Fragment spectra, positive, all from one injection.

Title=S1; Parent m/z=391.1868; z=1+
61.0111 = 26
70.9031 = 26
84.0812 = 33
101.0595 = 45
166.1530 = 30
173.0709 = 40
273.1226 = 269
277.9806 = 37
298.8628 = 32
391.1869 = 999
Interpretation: Low-mass fragments fit 101.0595 C5H9O2+, 84.0812 C5H10N+. Formula: undetermined. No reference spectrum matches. RT 158 s.

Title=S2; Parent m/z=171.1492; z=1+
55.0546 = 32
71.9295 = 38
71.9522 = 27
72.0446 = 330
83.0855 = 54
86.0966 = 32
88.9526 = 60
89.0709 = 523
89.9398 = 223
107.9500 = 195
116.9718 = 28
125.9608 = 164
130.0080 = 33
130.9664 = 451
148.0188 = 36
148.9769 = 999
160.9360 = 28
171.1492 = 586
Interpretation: Tentative composition C9H19N2O+. Some main peaks are unassigned, so the spectrum may be mixed. RT 159 s.

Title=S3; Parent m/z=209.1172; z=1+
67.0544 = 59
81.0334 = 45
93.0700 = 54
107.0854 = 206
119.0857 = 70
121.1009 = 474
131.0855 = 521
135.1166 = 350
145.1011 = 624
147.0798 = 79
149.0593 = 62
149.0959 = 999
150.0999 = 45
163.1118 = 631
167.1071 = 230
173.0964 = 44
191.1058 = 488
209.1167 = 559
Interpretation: Tentatively 12-hydroxyjasmonic acid, O=C(O)CC1CCC(=O)C1CC=CCCO or a related isomer (C12H18O4, [M+H-H2O]+). Estimated probability 0.62. RT 161 s.
Structure candidates for C12H18O4 [M+H-H2O]+, most likely first: 12-hydroxyjasmonic acid, O=C(O)CC1CCC(=O)C1CC=CCCO (0.22) | 4'-hydroxyjasmonic acid, CC(O)C=CCC1C(=O)CCC1CC(=O)O (0.06) | none of these (0.72)
Peaks: 67.0544 = C5H7+ loss of C7H10O3 | 81.0334 = C5H5O+ loss of C7H12O2 | 93.0700 = C7H9+ loss of C5H8O3 | 107.0854 = C8H11+ loss of C4H6O3 | 119.0857 = C9H11+ loss of C3H6O3 | 121.1009 = C9H13+ loss of C3H4O3 | 131.0855 = C10H11+ loss of C2H6O3 | 135.1166 = C10H15+ loss of C2H2O3 | 145.1011 = C11H13+ loss of CH2O2 + H2O | 147.0798 = C10H11O+ loss of C2H6O2 | 149.0593 = C9H9O2+ loss of C3H8O | 149.0959 = C10H13O+ loss of C2H4O2 | 163.1118 = C11H15O+ loss of CH2O2 | 167.1071 = C10H15O2+ loss of C2H2O | 173.0964 = C12H13O+ loss of 2 H2O | 191.1058 = C12H15O2+ loss of H2O | 209.1167 = C12H17O3+ precursor

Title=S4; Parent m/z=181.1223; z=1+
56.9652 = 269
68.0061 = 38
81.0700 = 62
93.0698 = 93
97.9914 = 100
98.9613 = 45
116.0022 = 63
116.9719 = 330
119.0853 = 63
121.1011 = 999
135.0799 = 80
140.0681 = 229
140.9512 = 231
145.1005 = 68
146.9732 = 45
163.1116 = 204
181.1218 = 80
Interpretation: Likely formula C11H16O2 ([M+H]+, ion C11H17O2+). Estimated probability 0.79. RT 161 s.
Structure candidates for C11H16O2 [M+H]+, most likely first: Dihydroactinidiolide, CC1(C)CCCC2(C)OC(=O)C=C12 (0.29) | 5,6,7a-trimethyl-3,3a,4,7-tetrahydro-1-benzofuran-2-one, CC1=C(C)CC2(C)OC(=O)CC2C1 (0.08) | O=C1CC2CCCC3CCCC32O1 (0.05) | 6,6,8-trimethyl-2-oxabicyclo[3.3.1]non-7-en-3-one, CC1=CC(C)(C)C2CC(=O)OC1C2 (0.04) | 7-oxatricyclo[4.3.3.01,6]dodecan-8-one, O=C1CC23CCCCC2(CCC3)O1 (0.03) | none of these (0.51)
Peaks: 81.0700 = C6H9+ loss of C5H8O2 | 93.0698 = C7H9+ loss of C4H8O2 | 119.0853 = C9H11+ loss of C2H6O2 | 121.1011 = C9H13+ loss of C2H4O2 | 135.0799 = C9H11O+ loss of C2H6O | 145.1005 = C11H13+ loss of 2 H2O | 163.1116 = C11H15O+ loss of H2O | 181.1218 = C11H17O2+ precursor

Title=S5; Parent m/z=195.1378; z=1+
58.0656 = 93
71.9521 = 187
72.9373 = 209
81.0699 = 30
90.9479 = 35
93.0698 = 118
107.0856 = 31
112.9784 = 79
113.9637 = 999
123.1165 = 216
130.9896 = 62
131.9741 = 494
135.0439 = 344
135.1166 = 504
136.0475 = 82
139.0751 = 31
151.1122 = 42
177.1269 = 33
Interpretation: Likely formula C12H18O2 ([M+H]+, ion C12H19O2+). Some main peaks are unassigned, so the spectrum may be mixed. RT 161 s.

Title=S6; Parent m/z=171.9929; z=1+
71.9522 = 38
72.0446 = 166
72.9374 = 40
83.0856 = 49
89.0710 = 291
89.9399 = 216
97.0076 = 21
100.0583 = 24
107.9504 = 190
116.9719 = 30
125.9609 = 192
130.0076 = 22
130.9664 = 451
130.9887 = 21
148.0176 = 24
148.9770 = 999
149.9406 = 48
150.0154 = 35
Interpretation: Likely inorganic or metal-containing ion. Estimated probability 0.80. RT 163 s.

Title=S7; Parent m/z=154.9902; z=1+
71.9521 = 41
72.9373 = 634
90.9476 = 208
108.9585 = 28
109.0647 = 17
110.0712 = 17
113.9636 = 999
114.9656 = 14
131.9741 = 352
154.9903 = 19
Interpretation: Likely inorganic or metal-containing ion. Estimated probability 0.80. RT 164 s.

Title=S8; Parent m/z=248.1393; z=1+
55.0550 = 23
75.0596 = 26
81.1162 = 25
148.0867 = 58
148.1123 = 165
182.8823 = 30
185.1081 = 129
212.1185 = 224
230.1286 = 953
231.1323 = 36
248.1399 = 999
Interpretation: Likely formula C13H17N3O2 ([M+H]+, ion C13H18N3O2+). Estimated probability 0.73. RT 167 s.
Structure candidates for C13H17N3O2 [M+H]+, most likely first: OC12ONC(c3ccccn3)C1N1CCC2CC1 (0.06) | 5-[(3-cyano-4,6-dimethyl-2-pyridinyl)amino]pentanoic acid, Cc1cc(C)c(C#N)c(NCCCCC(=O)O)n1 (0.04) | none of these (0.90)
Peaks: 148.0867 = C8H10N3+ loss of C5H8O2 | 148.1123 = C10H14N+ loss of C3H4N2O2 | 185.1081 = C12H13N2+ loss of CH5NO2 | 212.1185 = C13H14N3+ loss of 2 H2O | 230.1286 = C13H16N3O+ loss of H2O | 248.1399 = C13H18N3O2+ precursor

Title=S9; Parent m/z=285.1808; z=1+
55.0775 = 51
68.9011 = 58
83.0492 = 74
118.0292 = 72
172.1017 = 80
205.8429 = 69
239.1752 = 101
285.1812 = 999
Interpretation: Tentative composition C14H25N2O4+. A better scan would help confirm this. RT 167 s.

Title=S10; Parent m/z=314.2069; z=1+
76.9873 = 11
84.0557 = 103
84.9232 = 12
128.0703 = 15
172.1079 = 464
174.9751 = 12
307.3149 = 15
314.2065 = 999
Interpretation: Likely formula C15H27N3O4 ([M+H]+, ion C15H28N3O4+). Estimated probability 0.73. RT 168 s.
Structure candidates for C15H27N3O4 [M+H]+, most likely first: CC(C)=CCCC(C(=O)O)C1CN(CC(O)CCO)C(=N)N1 (0.45) | CC(C)CC1CC(C(=O)O)C2CN(CC(O)CCO)C(=N)N12 (in silico) (0.03) | none of these (0.52)
Peaks: 84.0557 = C3H6N3+ | 172.1079 = C7H14N3O2+ loss of C8H14O2 | 314.2065 = C15H28N3O4+ precursor

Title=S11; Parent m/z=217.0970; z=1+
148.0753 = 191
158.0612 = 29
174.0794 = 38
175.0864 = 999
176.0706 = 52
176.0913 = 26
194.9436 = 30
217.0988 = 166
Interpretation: Tentative composition C12H13N2O2+. Another ion of the same compound would help confirm this. Estimated probability 0.85. RT 169 s.
Peaks: 148.0753 = C9H10NO+ loss of C3H3NO | 175.0864 = C10H11N2O+ loss of C2H2O | 176.0706 = C10H10NO2+ loss of C2H3N | 217.0988 = C12H13N2O2+ precursor

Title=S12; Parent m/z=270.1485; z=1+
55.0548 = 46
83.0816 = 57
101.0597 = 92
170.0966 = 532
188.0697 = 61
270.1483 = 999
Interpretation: Likely formula C17H20NO2 ([M]+, ion C17H20NO2+). Estimated probability 0.79. RT 171 s.
Structure candidates for C17H20NO2 [M]+, most likely first: O=C(O)CCCC[n+]1ccc(Cc2ccccc2)cc1 (in silico) (0.09) | O=C(O)CCCC[n+]1cccc(Cc2ccccc2)c1 (in silico) (0.08) | none of these (0.83)
Peaks: 55.0548 = C4H7+ | 101.0597 = C5H9O2+ loss of C12H11N | 170.0966 = C12H12N+ loss of C5H8O2 | 188.0697 = C11H10NO2+ loss of C6H10 | 270.1483 = C17H20NO2+ precursor

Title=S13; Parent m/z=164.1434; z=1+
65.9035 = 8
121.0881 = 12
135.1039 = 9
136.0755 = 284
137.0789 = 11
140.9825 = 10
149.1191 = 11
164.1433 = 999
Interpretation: Tentative composition C11H18N+. A better scan would help confirm this. RT 172 s.

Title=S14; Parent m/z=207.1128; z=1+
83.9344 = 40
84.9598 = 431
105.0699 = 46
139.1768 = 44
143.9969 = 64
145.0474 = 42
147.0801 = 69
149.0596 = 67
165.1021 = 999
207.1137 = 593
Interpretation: Likely formula C11H14N2O2 ([M+H]+, ion C11H15N2O2+). Estimated probability 0.71. RT 172 s.
Peaks: 105.0699 = C8H9+ loss of C3H6N2O2 | 147.0801 = C10H11O+ loss of CH4N2O | 149.0596 = C9H9O2+ loss of C2H6N2 | 165.1021 = C9H13N2O+ loss of C2H2O | 207.1137 = C11H15N2O2+ precursor

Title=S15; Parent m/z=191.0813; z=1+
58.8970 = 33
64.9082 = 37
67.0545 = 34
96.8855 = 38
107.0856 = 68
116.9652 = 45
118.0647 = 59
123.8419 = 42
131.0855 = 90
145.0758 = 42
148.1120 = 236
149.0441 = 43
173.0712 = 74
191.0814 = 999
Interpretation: Tentative composition C10H11N2O2+. RT 173 s.

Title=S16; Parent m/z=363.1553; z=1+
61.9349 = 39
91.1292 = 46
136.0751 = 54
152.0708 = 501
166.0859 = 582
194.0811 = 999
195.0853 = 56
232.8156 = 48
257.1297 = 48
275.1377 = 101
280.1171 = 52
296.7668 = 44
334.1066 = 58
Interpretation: Tentative composition C18H23N2O6+. Estimated probability 0.50. RT 174 s.
Peaks: 136.0751 = C8H10NO+ | 152.0708 = C8H10NO2+ | 166.0859 = C9H12NO2+ loss of C9H11NO4 | 194.0811 = C10H12NO3+ loss of C8H11NO3 | 280.1171 = C14H18NO5+ loss of C4H5NO

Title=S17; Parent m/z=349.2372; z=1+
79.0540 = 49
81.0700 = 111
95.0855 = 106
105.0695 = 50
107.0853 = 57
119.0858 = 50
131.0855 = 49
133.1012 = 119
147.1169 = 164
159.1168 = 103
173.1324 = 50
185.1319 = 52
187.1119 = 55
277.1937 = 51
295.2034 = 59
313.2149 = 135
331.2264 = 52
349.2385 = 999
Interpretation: Tentatively Alfadolone, CC12CC(=O)C3C(CCC4CC(O)CCC43C)C1CCC2C(=O)CO or a related isomer (C21H32O4, [M+H]+). Estimated probability 0.66. RT 176 s.
Structure candidates for C21H32O4 [M+H]+, most likely first: Alfadolone, CC12CC(=O)C3C(CCC4CC(O)CCC43C)C1CCC2C(=O)CO (0.45) | CC(=O)C1(O)CCC2C3CCC4CC(O)CCC4(C)C3C(=O)CC21C (0.20) | CC(=O)C1CCC2C3CCC4CC(O)C(O)CC4(C)C3C(=O)CC12C (0.07) | none of these (0.28)
Peaks: 79.0540 = C6H7+ | 81.0700 = C6H9+ | 95.0855 = C7H11+ | 105.0695 = C8H9+ | 107.0853 = C8H11+ | 119.0858 = C9H11+ | 131.0855 = C10H11+ | 133.1012 = C10H13+ | 147.1169 = C11H15+ | 159.1168 = C12H15+ loss of C9H18O4 | 173.1324 = C13H17+ loss of C8H16O4 | 185.1319 = C14H17+ loss of C7H16O4 | 187.1119 = C13H15O+ loss of C8H18O3 | 313.2149 = C21H29O2+ loss of 2 H2O | 331.2264 = C21H31O3+ loss of H2O | 349.2385 = C21H33O4+ precursor

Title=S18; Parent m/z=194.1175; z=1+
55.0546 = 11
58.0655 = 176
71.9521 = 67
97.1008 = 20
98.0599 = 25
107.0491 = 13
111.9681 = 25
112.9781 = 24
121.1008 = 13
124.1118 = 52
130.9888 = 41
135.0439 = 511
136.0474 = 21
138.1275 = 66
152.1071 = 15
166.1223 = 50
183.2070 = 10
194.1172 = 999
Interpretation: Likely formula C11H16NO2 ([M]+, ion C11H16NO2+). Estimated probability 0.78. RT 179 s.
Structure candidates for C11H16NO2 [M]+, most likely first: (4-carboxyphenyl)methyl-trimethylazanium, C[N+](C)(C)Cc1ccc(C(=O)O)cc1 (0.48) | (3-carboxyphenyl)methyl-trimethylazanium, C[N+](C)(C)Cc1cccc(C(=O)O)c1 (0.03) | none of these (0.49)
Peaks: 58.0655 = C3H8N+ loss of C8H8O2 | 98.0599 = C5H8NO+ loss of C6H8O | 124.1118 = C8H14N+ loss of C3H2O2 | 135.0439 = C8H7O2+ loss of C3H9N | 138.1275 = C9H16N+ loss of C2O2 | 166.1223 = C10H16NO+ loss of CO | 194.1172 = C11H16NO2+ precursor

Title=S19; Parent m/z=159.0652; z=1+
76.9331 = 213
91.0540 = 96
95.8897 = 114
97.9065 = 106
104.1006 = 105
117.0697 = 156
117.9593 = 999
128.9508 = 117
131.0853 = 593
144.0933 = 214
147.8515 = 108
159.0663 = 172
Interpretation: Tentative composition C7H11O4+. A better scan would help confirm this. RT 181 s.

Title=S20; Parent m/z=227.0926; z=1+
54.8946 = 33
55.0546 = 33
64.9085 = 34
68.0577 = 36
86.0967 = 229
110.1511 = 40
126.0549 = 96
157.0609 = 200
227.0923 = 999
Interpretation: Low-mass fragments fit 55.0546 C4H7+. Formula: undetermined. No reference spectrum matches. RT 184 s.

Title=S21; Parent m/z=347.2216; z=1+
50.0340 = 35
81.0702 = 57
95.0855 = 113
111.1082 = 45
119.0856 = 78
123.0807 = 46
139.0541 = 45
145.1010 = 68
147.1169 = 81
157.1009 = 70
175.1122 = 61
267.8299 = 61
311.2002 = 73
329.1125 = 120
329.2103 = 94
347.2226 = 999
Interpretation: The ion is C21H31O4+. Estimated probability 0.97. RT 185 s.
Structure candidates for C21H30O4 [M+H]+, most likely first: 21-hydroxy-5beta-pregnane-3,11,20-trione, CC12CC(=O)C3C(CCC4CC(=O)CCC43C)C1CCC2C(=O)CO (0.34) | CC12CCC(O)CC1=CCC1C2CCC2(C)C3C4COC12OC3CO4 (0.11) | CC12OCC3OC4(O1)C1CC=C5CC(O)CCC5(C)C1CCC4(C)C32 (0.06) | CC(=O)C1=CCC2C3CC(=O)C4(O)CC(O)CCC4(C)C3CCC12C (0.05) | CC12CC(=O)C3C(CCC4CC5OC5CC43C)C1CCC2C(=O)CO (0.05) | none of these (0.39)
Peaks: 81.0702 = C6H9+ | 95.0855 = C7H11+ | 119.0856 = C9H11+ | 123.0807 = C8H11O+ | 139.0541 = C11H7+ | 145.1010 = C11H13+ | 147.1169 = C11H15+ | 157.1009 = C12H13+ loss of C9H18O4 | 175.1122 = C12H15O+ loss of C9H16O3 | 311.2002 = C21H27O2+ loss of 2 H2O | 329.2103 = C21H29O3+ loss of H2O | 347.2226 = C21H31O4+ precursor

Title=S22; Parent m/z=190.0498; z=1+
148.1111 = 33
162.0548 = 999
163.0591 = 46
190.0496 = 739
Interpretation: Likely formula C10H7NO3 ([M+H]+, ion C10H8NO3+). Estimated probability 0.89. RT 186 s.
Structure candidates for C10H7NO3 [M+H]+, most likely first: Kynurenic acid, O=C(O)c1cc(=O)c2ccccc2[nH]1 (0.41) | (8-hydroxyquinolin-2-yl) formate, O=COc1ccc2cccc(O)c2n1 (0.04) | none of these (0.55)
Peaks: 162.0548 = C9H8NO2+ loss of CO | 190.0496 = C10H8NO3+ precursor

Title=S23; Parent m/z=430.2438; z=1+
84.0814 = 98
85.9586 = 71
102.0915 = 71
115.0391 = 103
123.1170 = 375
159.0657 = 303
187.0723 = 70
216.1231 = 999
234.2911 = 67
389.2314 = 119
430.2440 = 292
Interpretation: [M+H]+ of C21H35NO8, probably COC(=O)CCC(=O)OCCN1C(C)(C)CC(OC(=O)CCC(=O)OC)CC1(C)C. Estimated probability 0.76. RT 188 s.
Structure candidates for C21H35NO8 [M+H]+, most likely first: COC(=O)CCC(=O)OCCN1C(C)(C)CC(OC(=O)CCC(=O)OC)CC1(C)C (0.76) | none of these (0.24)
Peaks: 84.0814 = C5H10N+ tetrahydropyridinium (piperidine type) | 102.0915 = C5H12NO+ | 115.0391 = C5H7O3+ | 123.1170 = C9H15+ | 159.0657 = C7H11O4+ | 216.1231 = C10H18NO4+ | 430.2440 = C21H36NO8+ precursor

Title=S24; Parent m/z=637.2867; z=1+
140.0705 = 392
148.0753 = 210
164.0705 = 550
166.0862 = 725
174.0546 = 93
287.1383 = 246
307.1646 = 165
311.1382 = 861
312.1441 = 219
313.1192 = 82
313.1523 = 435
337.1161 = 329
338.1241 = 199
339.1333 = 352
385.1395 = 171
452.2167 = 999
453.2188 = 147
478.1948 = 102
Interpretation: Tentative composition C33H41N4O9+. A better scan would help confirm this. Estimated probability 0.71. RT 189 s.
Peaks: 140.0705 = C7H10NO2+ | 148.0753 = C9H10NO+ | 164.0705 = C9H10NO2+ | 166.0862 = C9H12NO2+ | 174.0546 = C10H8NO2+ | 287.1383 = C16H19N2O3+ | 307.1646 = C16H23N2O4+ | 311.1382 = C18H19N2O3+ | 313.1523 = C15H23NO6+• | 337.1161 = C16H19NO7+• | 338.1241 = C16H20NO7+ | 339.1333 = C19H19N2O4+ | 385.1395 = C20H21N2O6+ | 452.2167 = C25H30N3O5+ loss of C8H11NO4 | 478.1948 = C23H30N2O9+•

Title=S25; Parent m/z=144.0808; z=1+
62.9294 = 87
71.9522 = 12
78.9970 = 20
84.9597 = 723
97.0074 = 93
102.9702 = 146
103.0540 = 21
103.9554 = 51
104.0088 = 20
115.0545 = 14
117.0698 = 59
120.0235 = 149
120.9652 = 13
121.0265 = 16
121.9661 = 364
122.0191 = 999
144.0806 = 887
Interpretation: Tentative composition C10H10N+. Another ion of the same compound would help confirm this. Some main peaks are unassigned, so the spectrum may be mixed. RT 191 s.

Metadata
Source: Rattus
MS platform: Q Exactive
Preparation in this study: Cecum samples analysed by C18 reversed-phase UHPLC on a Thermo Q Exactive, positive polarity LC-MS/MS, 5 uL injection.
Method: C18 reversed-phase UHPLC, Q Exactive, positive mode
Material: cecum
Title: SEED - Rat Cecum
